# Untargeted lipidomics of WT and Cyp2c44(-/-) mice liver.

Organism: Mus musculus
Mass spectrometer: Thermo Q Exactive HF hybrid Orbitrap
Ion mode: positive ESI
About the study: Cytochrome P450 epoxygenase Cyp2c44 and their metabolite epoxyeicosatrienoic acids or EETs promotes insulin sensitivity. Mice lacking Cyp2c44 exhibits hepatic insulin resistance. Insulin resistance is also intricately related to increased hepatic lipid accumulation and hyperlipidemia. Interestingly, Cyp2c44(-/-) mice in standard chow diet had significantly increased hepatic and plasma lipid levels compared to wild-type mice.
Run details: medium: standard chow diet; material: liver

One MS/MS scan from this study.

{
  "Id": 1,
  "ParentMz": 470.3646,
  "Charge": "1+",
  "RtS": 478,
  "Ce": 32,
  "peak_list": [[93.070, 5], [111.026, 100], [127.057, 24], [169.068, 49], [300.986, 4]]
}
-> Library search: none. No confident formula. Fragments with one fitting formula: 93.070 C7H9+.
